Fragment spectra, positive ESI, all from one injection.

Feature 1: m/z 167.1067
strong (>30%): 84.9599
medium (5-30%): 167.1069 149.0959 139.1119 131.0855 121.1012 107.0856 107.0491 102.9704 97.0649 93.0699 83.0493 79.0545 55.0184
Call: The ion is C10H15O2+. Some main peaks are unassigned, so the spectrum may be mixed. It comes off at 3.0 min.

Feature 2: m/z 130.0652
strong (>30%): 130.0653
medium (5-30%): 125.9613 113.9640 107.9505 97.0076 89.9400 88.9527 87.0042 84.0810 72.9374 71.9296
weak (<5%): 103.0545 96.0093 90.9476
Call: Ion formula probably C9H8N+. Some main peaks are unassigned, so the spectrum may be mixed. It comes off at 3.1 min.

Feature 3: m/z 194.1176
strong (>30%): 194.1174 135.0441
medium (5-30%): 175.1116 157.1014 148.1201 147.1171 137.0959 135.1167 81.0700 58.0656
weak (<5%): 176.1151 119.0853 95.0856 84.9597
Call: C11H16NO2+; most likely C11H16NO2 as [M]+. No structure assigned. Confidence 0.82. It comes off at 3.1 min.
Ranked candidates for C11H16NO2 [M]+: 44% (4-carboxyphenyl)methyl-trimethylazanium, C[N+](C)(C)Cc1ccc(C(=O)O)cc1; 5% (3-carboxyphenyl)methyl-trimethylazanium, C[N+](C)(C)Cc1cccc(C(=O)O)c1; 51% something else
Assigned peaks: 58.0656 C3H8N+; 81.0700 C6H9+; 95.0856 C7H11+ loss of C4H5NO2; 119.0853 C9H11+ loss of C2H5NO2; 135.0441 C8H7O2+ loss of C3H9N; 135.1167 C10H15+ loss of CHNO2; 137.0959 C9H13O+ loss of C2H3NO; 194.1174 C11H16NO2+ (precursor)

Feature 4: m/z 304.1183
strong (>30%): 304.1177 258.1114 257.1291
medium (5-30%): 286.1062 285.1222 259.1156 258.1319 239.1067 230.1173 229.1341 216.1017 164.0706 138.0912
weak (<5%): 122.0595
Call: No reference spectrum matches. Formula: undetermined. Mass differences fit C2H2O3 to 230.1173. By mass alone: 138.0912 C8H12NO+. It comes off at 3.3 min.

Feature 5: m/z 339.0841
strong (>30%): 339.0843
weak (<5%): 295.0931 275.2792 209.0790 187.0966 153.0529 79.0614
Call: Ion formula probably C17H16NaO6+. This scan alone may not settle the call. It comes off at 3.2 min.

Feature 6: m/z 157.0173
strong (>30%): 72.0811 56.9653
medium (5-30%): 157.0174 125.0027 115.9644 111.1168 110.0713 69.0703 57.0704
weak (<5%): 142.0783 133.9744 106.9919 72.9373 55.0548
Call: Likely inorganic or metal-containing ion. This scan alone may not settle the call. Confidence 0.78. It comes off at 3.2 min.

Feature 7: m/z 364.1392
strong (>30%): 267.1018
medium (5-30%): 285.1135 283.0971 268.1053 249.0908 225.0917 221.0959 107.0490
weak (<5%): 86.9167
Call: C18H22NO7+; most likely C18H18O7 as [M+NH4]+. No structure assigned. This scan alone may not settle the call. Confidence 0.88. It comes off at 3.0 min.
Ranked candidates for C18H18O7 [M+NH4]+: 10% Inumakilactone B, C=CC1OC(=O)C=C2C3(C)C4OC4C(O)C4(C)C(=O)OC(C43)C3OC213; 3% Icacenone, O=C1CC2C(CC3OC(=O)C4C3C23COC4(O)C(O)C3)c2occc21; 3% O=C(O)CCCC1=C(CCCC(=O)O)C(=O)c2c(O)cccc2C1=O; 84% something else
Assigned peaks: 107.0490 C7H7O+; 221.0959 C16H13O+; 225.0917 C15H13O2+; 249.0908 C17H13O2+; 267.1018 C17H15O3+ loss of CH7NO4; 283.0971 C17H15O4+ loss of CH7NO3

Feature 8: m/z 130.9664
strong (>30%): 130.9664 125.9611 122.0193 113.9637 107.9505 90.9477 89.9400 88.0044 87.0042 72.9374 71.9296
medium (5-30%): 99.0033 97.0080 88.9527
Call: Likely iron adduct ion: FeC2H5NO2+. Confidence 0.97. It comes off at 3.0 min.

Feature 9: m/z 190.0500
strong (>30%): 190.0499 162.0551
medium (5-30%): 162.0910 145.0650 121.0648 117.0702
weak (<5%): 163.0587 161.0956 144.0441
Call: [M+H]+ of C10H7NO3; best candidate, uncertain: Kynurenic acid, O=C(O)c1cc(=O)c2ccccc2[nH]1. Class: Quinolines and derivatives. Confidence 0.53. It comes off at 3.1 min.
Ranked candidates for C10H7NO3 [M+H]+: 53% Kynurenic acid, O=C(O)c1cc(=O)c2ccccc2[nH]1; 7% 8-hydroxy-2-quinolinecarboxylic acid, O=C(O)c1ccc2cccc(O)c2n1; 40% something else
Assigned peaks: 162.0551 C9H8NO2+ loss of CO; 190.0499 C10H8NO3+ (precursor)

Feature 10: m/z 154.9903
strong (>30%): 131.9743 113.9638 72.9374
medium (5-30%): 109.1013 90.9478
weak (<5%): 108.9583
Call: Likely inorganic or metal-containing ion. Confidence 0.80. It comes off at 3.0 min.

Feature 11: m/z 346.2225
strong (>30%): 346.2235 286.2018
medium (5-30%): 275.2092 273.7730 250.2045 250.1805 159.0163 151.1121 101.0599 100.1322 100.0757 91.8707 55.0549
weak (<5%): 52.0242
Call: C17H32NO6+; most likely C17H31NO6 as [M+H]+. No structure assigned. Confidence 0.73. It comes off at 3.0 min.
Assigned peaks: 55.0549 C4H7+; 100.0757 C5H10NO+; 101.0599 C5H9O2+; 151.1121 C10H15O+; 250.1805 C15H24NO2+ loss of C2H8O4; 286.2018 C15H28NO4+ loss of C2H4O2; 346.2235 C17H32NO6+ (precursor)

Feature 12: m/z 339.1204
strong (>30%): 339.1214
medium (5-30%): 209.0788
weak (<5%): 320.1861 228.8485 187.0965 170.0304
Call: Ion formula probably C18H20NaO5+. It comes off at 3.2 min.

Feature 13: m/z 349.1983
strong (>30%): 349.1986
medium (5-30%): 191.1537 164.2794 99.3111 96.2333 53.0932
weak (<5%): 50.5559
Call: Ion formula probably C18H30NaO5+. This scan alone may not settle the call. It comes off at 3.0 min.

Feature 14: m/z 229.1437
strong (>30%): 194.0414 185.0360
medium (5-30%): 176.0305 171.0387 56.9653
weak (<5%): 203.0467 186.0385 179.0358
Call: Ion formula probably C12H21O4+. This ion alone may not settle the call. Some main peaks are unassigned, so the spectrum may be mixed. It comes off at 3.4 min.

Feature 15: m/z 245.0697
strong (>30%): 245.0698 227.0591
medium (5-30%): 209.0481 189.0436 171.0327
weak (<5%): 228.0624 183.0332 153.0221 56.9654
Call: Likely metal adduct ion. Confidence 0.92. It comes off at 3.2 min.

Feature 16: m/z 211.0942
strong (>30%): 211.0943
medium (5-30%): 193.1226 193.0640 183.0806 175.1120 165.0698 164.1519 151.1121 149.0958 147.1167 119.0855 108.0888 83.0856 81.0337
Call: Ion formula probably C9H16NaO4+. This scan alone may not settle the call. It comes off at 3.2 min.

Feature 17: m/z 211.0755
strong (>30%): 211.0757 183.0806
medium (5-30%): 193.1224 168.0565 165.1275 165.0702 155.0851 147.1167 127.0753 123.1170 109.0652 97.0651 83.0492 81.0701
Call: Ion formula probably C14H11O2+. It comes off at 3.4 min.

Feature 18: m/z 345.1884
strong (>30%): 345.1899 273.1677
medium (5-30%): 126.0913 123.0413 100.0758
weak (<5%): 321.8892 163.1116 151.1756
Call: C15H30NaO7+; most likely C15H30O7 as [M+Na]+. No structure assigned. Confidence 0.78. It comes off at 3.5 min.
Ranked candidates for C15H30O7 [M+Na]+: 50% CCCCOCCOCCOCCOCCOCCC(=O)O; 6% CC(O)COC(C)COC(C)COC(C)COCCC(=O)O; 44% something else
Assigned peaks: 123.0413 C5H8NaO2+; 163.1116 C11H15O+; 273.1677 C12H26NaO5+ loss of C3H4O2; 345.1899 C15H30NaO7+ (precursor)

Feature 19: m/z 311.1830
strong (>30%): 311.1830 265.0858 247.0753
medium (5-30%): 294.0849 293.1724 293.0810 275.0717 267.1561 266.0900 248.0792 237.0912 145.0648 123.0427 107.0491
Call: Ion formula probably C15H28NaO5+. This scan alone may not settle the call. Some main peaks are unassigned, so the spectrum may be mixed. It comes off at 3.1 min.

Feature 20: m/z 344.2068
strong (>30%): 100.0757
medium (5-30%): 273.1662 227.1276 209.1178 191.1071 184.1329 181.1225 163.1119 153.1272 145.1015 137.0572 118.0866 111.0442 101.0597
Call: C17H30NO6+; most likely C17H29NO6 as [M+H]+. No structure assigned. Confidence 0.71. It comes off at 3.4 min.
Assigned peaks: 100.0757 C5H10NO+; 101.0597 C5H9O2+; 111.0442 C6H7O2+; 118.0866 C5H12NO2+; 145.1015 C11H13+; 153.1272 C10H17O+; 163.1119 C11H15O+; 181.1225 C11H17O2+; 184.1329 C10H18NO2+; 209.1178 C12H17O3+; 227.1276 C12H19O4+

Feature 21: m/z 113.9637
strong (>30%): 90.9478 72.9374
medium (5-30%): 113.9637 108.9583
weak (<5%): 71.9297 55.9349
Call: Likely iron adduct ion: FeC2H4NO+. Confidence 0.97. It comes off at 3.1 min.

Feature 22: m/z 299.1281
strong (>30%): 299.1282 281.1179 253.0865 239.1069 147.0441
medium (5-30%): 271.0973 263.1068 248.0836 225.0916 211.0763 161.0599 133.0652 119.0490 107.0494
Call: [M+H]+ of C18H18O4, probably Enterolactone, O=C1OCC(Cc2cccc(O)c2)C1Cc1cccc(O)c1. Confidence 0.73. It comes off at 3.3 min.
Ranked candidates for C18H18O4 [M+H]+: 73% Enterolactone, O=C1OCC(Cc2cccc(O)c2)C1Cc1cccc(O)c1; 27% something else
Assigned peaks: 107.0494 C7H7O+; 119.0490 C8H7O+; 133.0652 C9H9O+; 147.0441 C9H7O2+; 161.0599 C10H9O2+; 211.0763 C14H11O2+ loss of C4H8O2; 225.0916 C15H13O2+ loss of C3H6O2; 239.1069 C16H15O2+ loss of C2H4O2; 248.0836 C17H12O2+•; 253.0865 C16H13O3+ loss of C2H6O; 263.1068 C18H15O2+ loss of 2 H2O; 271.0973 C16H15O4+ loss of C2H4; 281.1179 C18H17O3+ loss of H2O; 299.1282 C18H19O4+ (precursor)

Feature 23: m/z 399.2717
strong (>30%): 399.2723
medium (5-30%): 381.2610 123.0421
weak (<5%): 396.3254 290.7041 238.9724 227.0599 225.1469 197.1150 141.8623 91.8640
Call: Ion formula probably C20H40NaO6+. It comes off at 3.3 min.

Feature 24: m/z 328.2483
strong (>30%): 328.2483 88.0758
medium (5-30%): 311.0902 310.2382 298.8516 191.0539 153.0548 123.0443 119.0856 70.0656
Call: Ion formula probably C18H34NO4+. Confidence 0.85. It comes off at 3.1 min.
Ranked candidates for C18H33NO4 [M+H]+: 14% 14-oxo-14-(4-oxobutylamino)tetradecanoic acid, O=CCCCNC(=O)CCCCCCCCCCCCC(=O)O; 86% something else
Assigned peaks: 70.0656 C4H8N+; 88.0758 C4H10NO+; 119.0856 C9H11+; 123.0443 C7H7O2+; 153.0548 C8H9O3+; 310.2382 C18H32NO3+ loss of H2O; 328.2483 C18H34NO4+ (precursor)

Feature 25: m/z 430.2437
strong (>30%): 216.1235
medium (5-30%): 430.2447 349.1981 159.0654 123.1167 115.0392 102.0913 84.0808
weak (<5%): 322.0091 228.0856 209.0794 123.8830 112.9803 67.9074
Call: [M+H]+ of C21H35NO8, probably COC(=O)CCC(=O)OCCN1C(C)(C)CC(OC(=O)CCC(=O)OC)CC1(C)C. Confidence 0.75. It comes off at 3.1 min.
Ranked candidates for C21H35NO8 [M+H]+: 75% COC(=O)CCC(=O)OCCN1C(C)(C)CC(OC(=O)CCC(=O)OC)CC1(C)C; 25% something else
Assigned peaks: 84.0808 C5H10N+ tetrahydropyridinium (piperidine type); 102.0913 C5H12NO+; 115.0392 C5H7O3+; 123.1167 C9H15+; 159.0654 C7H11O4+; 216.1235 C10H18NO4+; 430.2447 C21H36NO8+ (precursor)

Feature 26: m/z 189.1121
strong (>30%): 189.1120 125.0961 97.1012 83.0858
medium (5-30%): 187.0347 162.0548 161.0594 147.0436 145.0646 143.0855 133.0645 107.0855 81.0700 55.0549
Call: C9H17O4+; most likely C9H16O4 as [M+H]+. No structure assigned. Confidence 0.86. It comes off at 3.2 min.
Assigned peaks: 55.0549 C4H7+; 81.0700 C6H9+; 83.0858 C6H11+; 97.1012 C7H13+ loss of C2H4O4; 107.0855 C8H11+ loss of CH6O4; 125.0961 C8H13O+ loss of CH2O2 + H2O; 189.1120 C9H17O4+ (precursor)

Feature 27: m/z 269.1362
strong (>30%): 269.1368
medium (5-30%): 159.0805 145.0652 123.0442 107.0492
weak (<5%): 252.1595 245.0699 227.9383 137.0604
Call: Ion formula probably C12H22NaO5+. This ion alone may not settle the call. Confidence 0.66. It comes off at 3.1 min.
Assigned peaks: 107.0492 C7H7O+; 123.0442 C7H7O2+; 137.0604 C8H9O2+; 145.0652 C10H9O+; 159.0805 C11H11O+; 269.1368 C12H22NaO5+ (precursor)

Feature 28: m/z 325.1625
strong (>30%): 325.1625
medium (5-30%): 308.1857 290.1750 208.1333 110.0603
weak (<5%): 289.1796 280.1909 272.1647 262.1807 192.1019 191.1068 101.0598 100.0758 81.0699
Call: Ion formula probably C15H26NaO6+. This scan alone may not settle the call. It comes off at 3.4 min.

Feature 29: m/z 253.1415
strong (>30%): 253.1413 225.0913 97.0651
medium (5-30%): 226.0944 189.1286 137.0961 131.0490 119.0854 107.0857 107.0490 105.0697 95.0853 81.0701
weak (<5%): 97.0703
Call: Ion formula probably C12H22NaO4+. This spectrum alone may not be enough to confirm it. It comes off at 3.3 min.

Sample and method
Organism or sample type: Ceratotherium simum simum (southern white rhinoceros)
Acquired on: Q Exactive
Study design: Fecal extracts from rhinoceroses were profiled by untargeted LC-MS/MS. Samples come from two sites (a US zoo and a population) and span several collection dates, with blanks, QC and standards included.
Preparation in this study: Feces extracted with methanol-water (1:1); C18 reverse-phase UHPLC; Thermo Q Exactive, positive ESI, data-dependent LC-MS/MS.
Sex: female
Setting: zoo
Health: healthy
Latitude and longitude as deposited: 32.88 N, 117.23 W
Extract: methanol-water (1:1)
Material: feces
Method: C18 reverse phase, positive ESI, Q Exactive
Title: SD Zoo - Rhino fecal samples 2019
Keywords: Rhino, fecal
